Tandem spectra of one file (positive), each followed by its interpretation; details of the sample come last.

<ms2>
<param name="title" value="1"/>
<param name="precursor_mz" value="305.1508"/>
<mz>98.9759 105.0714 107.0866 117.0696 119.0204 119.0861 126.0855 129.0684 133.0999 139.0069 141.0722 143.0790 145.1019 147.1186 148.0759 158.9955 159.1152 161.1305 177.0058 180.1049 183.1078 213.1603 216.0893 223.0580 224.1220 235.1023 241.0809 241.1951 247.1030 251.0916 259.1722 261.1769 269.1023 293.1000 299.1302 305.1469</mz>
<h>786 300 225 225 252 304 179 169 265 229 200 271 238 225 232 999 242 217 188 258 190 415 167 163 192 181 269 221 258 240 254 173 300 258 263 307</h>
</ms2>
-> Small ions: 133.0999 C10H13+, 119.0861 C9H11+, 117.0696 C9H9+. No formula scored well. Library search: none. Retention 381 s.

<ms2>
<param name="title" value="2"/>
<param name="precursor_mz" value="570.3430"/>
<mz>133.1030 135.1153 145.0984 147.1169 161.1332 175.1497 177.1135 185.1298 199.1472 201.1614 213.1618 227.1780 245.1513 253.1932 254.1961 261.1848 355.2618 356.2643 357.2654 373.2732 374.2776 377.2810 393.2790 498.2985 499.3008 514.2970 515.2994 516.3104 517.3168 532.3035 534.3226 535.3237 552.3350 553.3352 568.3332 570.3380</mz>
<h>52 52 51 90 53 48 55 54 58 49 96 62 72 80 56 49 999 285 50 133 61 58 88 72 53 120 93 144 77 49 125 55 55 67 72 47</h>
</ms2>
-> Tentative composition C30H52NO7S+. Retention 390 s.
Fragment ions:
  552.3350 C30H50NO6S+ loss of H2O
  534.3226 C30H48NO5S+ loss of 2 H2O
  517.3168 C27H49O7S+ loss of C3H3N
  515.2994 C27H47O7S+ loss of C3H5N
  377.2810 C27H37O+ loss of C3H15NO6S
  373.2732 C24H37O3+ loss of C6H15NO4S
  355.2618 C24H35O2+
  261.1848 C17H25O2+
  253.1932 C19H25+
  227.1780 C17H23+
  213.1618 C16H21+
  199.1472 C15H19+
  147.1169 C11H15+

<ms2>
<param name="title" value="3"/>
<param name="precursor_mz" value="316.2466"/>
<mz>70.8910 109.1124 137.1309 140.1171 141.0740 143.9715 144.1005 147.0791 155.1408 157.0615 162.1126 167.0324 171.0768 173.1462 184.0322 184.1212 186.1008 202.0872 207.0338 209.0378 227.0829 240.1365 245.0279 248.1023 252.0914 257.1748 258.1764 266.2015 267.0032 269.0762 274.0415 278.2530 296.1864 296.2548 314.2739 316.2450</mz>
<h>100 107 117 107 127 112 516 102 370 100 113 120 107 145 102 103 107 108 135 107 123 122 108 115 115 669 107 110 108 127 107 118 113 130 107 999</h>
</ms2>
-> The ion is C17H34NO4+. A better scan would help confirm this. Some main peaks are unassigned, so the spectrum may be mixed. Retention 396 s.

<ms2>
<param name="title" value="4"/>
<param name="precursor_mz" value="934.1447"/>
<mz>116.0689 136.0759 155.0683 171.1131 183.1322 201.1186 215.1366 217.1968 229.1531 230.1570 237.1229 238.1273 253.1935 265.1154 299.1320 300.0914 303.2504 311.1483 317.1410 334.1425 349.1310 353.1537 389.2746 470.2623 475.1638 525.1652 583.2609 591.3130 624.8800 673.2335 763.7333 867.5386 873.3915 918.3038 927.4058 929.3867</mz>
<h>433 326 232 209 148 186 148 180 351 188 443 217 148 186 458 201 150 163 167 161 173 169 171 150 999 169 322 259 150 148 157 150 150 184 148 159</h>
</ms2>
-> Tentatively 3-Hydroxy-3-methylglutaryl-CoA, CC(O)(CC(=O)O)CC(=O)SCCNC(=O)CCNC(=O)C(O)C(C)(C)COP(=O)(O)OP(=O)(O)OCC1OC(n2cnc3c(N)ncnc32)C(O)C1OP(=O)(O)O (C27H44N7O20P3S, [M+Na]+). Retention 402 s.
Ranked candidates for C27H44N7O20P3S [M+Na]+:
  3-Hydroxy-3-methylglutaryl-CoA, CC(O)(CC(=O)O)CC(=O)SCCNC(=O)CCNC(=O)C(O)C(C)(C)COP(=O)(O)OP(=O)(O)OCC1OC(n2cnc3c(N)ncnc32)C(O)C1OP(=O)(O)O 56%
  3-Hydroxyadipyl-CoA, CC(C)(COP(=O)(O)OP(=O)(O)OCC1OC(n2cnc3c(N)ncnc32)C(O)C1OP(=O)(O)O)C(O)C(=O)NCCC(=O)NCCSC(=O)CC(O)CCC(=O)O 6%
  2-hydroxyadipoyl-CoA, CC(C)(COP(=O)(O)OP(=O)(O)OCC1OC(n2cnc3c(N)ncnc32)C(O)C1OP(=O)(O)O)C(O)C(=O)NCCC(=O)NCCSC(=O)C(O)CCCC(=O)O 3%
  none of these 35%
Fragment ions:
  217.1968 C13H29S+
  136.0759 C8H10NO+

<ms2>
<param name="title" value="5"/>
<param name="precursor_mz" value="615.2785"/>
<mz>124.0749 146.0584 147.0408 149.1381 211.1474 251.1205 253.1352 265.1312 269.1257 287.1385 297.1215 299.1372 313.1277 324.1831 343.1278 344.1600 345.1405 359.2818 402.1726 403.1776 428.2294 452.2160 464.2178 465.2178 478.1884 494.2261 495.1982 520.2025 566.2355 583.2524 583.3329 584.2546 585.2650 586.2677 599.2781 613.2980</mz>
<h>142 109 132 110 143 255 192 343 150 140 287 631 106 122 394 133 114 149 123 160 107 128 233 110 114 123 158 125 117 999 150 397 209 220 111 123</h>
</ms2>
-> Losses from the precursor: CH2O to 585.2650, CH4O to 583.2524. No formula scored well. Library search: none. Retention 418 s.

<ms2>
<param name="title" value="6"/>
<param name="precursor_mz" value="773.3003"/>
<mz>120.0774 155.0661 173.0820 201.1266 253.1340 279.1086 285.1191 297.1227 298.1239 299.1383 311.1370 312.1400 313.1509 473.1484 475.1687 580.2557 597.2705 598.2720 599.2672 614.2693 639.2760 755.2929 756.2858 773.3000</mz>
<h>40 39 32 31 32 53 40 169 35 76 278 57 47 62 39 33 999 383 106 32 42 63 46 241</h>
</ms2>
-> Tentative composition C40H45N4O12+. Retention 419 s.
Fragment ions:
  773.3000 C40H45N4O12+ precursor
  755.2929 C40H43N4O11+ loss of H2O
  597.2705 C34H37N4O6+ loss of C6H8O6
  311.1370 C18H19N2O3+
  299.1383 C17H19N2O3+
  297.1227 C17H17N2O3+
  285.1191 C11H17N4O5+
  279.1086 C12H15N4O4+

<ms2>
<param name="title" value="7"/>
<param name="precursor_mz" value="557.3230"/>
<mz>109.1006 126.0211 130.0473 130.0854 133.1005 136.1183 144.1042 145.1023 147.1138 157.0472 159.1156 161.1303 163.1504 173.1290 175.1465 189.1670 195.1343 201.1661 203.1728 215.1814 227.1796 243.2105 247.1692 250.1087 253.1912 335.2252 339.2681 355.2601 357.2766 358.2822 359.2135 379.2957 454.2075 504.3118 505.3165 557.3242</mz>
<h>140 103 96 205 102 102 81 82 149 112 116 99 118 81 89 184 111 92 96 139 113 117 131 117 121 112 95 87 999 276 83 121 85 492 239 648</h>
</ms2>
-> Small ions: 159.1156 C12H15+, 133.1005 C10H13+, 109.1006 C8H13+. No formula scored well. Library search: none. Retention 423 s.

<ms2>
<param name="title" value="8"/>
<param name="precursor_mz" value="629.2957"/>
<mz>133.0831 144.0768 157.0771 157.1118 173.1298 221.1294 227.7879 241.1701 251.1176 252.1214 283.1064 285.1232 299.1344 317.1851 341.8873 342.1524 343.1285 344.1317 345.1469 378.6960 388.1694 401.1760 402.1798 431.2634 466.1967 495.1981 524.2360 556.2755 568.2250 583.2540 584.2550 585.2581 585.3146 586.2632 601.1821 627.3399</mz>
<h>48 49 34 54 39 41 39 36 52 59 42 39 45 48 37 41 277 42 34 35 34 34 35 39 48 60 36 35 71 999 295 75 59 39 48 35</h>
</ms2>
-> Tentative composition C35H41N4O7+. A better scan would help confirm this. Retention 443 s.
Fragment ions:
  583.2540 C33H35N4O6+ loss of C2H6O
  466.1967 C25H28N3O6+ loss of C10H13NO
  343.1285 C18H19N2O5+
  317.1851 C18H25N2O3+
  299.1344 C12H19N4O5+
  283.1064 C16H15N2O3+
  252.1214 C13H18NO4+
  251.1176 C16H15N2O+
  144.0768 C5H10N3O2+

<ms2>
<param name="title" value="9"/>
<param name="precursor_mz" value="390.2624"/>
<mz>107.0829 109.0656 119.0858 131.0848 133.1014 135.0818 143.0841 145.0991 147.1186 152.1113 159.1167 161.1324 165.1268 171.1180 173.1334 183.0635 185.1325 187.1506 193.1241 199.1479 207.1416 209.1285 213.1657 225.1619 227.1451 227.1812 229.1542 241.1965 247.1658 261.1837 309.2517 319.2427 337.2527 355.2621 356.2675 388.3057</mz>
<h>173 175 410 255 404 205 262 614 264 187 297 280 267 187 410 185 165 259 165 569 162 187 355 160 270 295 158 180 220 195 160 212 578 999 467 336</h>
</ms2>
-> Tentative composition C21H37NNaO4+. Another ion of the same compound would help confirm this. Retention 461 s.

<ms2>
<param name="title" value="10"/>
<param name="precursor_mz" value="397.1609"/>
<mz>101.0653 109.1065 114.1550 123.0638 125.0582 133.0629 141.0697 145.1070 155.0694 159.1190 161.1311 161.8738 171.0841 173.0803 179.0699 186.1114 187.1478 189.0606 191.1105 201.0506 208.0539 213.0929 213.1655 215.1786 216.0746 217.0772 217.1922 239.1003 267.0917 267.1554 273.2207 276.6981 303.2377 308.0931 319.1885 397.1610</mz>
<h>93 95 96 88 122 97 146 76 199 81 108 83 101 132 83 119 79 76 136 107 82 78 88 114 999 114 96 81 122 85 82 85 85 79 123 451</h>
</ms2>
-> Tentatively C=CCc1cc(OC)c(OC(C)C(O)c2ccc(O)c(OC)c2)c(OC)c1 (C21H26O6, [M+Na]+). Retention 467 s.
Ranked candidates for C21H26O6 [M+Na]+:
  C=CCc1cc(OC)c(OC(C)C(O)c2ccc(O)c(OC)c2)c(OC)c1 56%
  none of these 44%
Fragment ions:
  397.1610 C21H26NaO6+ precursor
  216.0746 C11H13NaO3+•
  215.1786 C16H23+ loss of C5H3NaO6
  201.0506 C10H10NaO3+ loss of C11H16O3
  187.1478 C14H19+
  179.0699 C10H11O3+
  173.0803 C8H13O4+
  161.1311 C12H17+
  155.0694 C8H11O3+
  141.0697 C11H9+
  133.0629 C7H10NaO+

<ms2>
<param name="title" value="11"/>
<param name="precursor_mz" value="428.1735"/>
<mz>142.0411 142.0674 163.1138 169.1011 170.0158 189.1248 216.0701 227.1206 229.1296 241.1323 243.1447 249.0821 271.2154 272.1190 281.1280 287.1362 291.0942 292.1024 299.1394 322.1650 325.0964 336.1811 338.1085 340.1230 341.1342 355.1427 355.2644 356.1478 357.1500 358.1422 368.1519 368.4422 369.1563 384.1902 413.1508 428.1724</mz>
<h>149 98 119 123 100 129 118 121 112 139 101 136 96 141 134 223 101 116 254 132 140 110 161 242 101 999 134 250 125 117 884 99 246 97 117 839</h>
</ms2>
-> Losses from the precursor: C2H4O2 to 368.1519. Small ions: 169.1011 C13H13+. No formula scored well. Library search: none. Retention 470 s.

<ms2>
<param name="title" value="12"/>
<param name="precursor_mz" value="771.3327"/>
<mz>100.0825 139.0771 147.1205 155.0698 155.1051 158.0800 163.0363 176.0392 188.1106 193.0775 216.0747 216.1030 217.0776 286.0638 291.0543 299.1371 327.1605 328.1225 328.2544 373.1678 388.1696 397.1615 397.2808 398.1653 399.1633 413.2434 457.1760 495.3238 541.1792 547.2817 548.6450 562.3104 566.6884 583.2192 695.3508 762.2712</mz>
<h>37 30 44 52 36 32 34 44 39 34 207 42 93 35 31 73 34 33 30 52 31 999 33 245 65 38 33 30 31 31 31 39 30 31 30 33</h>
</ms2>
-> The ion is C42H52NaO12+. A better scan would help confirm this. Retention 470 s.
Fragment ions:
  373.1678 C14H29O11+
  216.0747 C11H13NaO3+•
  155.0698 C8H11O3+

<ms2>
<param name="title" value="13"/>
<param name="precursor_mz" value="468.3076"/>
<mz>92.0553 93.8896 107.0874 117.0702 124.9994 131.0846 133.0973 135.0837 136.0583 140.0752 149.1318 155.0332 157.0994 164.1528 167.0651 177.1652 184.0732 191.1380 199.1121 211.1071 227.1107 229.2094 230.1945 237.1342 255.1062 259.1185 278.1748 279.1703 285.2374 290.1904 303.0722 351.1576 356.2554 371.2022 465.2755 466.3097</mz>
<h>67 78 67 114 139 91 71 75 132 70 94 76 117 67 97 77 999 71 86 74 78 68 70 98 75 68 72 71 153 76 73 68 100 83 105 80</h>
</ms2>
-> Tentative composition C22H47NO7P+. Likely class: Glycerophospholipids. Retention 483 s.
Fragment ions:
  356.2554 C16H39NO5P+ loss of C6H8O2
  279.1703 C13H28O4P+ loss of C9H19NO3
  199.1121 C14H15O+
  184.0732 C5H15NO4P+
  155.0332 C7H7O4+
  149.1318 C11H17+
  131.0846 C10H11+
  124.9994 C2H6O4P+
  117.0702 C9H9+

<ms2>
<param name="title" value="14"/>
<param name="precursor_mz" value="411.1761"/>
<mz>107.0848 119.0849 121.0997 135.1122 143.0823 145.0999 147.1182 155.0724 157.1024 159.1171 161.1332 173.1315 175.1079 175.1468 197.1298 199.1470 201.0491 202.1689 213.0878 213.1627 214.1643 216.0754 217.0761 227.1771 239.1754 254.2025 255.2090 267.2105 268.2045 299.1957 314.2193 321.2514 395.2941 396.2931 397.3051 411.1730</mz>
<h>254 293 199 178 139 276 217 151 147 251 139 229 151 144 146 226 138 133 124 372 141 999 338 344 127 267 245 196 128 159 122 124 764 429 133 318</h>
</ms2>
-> Tentative composition C22H28NaO6+. A better scan would help confirm this. Retention 510 s.
Ranked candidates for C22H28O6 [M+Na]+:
  C=CCc1cc(OC)c(OC(C)C(O)c2ccc(OC)c(OC)c2)c(OC)c1 15%
  C=CCc1cc(OC)c(OC(C)C(OC)c2ccc(O)c(OC)c2)c(OC)c1 10%
  none of these 75%
Fragment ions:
  411.1730 C22H28NaO6+ precursor
  254.2025 C19H26+•
  216.0754 C11H13NaO3+•
  213.1627 C16H21+ loss of C6H7NaO6
  213.0878 C12H14NaO2+ loss of C10H14O4
  199.1470 C15H19+
  175.1468 C13H19+
  175.1079 C10H16NaO+
  173.1315 C13H17+
  159.1171 C12H15+
  145.0999 C11H13+
  119.0849 C9H11+
  107.0848 C8H11+

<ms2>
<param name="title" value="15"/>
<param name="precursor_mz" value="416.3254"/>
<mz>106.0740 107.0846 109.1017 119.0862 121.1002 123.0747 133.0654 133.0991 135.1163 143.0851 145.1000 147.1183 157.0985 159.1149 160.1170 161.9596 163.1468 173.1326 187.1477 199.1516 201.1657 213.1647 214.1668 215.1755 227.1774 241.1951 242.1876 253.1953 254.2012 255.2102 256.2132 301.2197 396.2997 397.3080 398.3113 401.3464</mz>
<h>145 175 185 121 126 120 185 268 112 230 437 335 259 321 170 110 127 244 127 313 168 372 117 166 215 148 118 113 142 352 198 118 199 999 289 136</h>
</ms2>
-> Tentative composition C27H43O3+. The selected precursor is its M+1 isotope peak. Retention 512 s.

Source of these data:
Organisms in the study include: Homo sapiens, Rattus norvegicus
Acquired on: maXis
Preparation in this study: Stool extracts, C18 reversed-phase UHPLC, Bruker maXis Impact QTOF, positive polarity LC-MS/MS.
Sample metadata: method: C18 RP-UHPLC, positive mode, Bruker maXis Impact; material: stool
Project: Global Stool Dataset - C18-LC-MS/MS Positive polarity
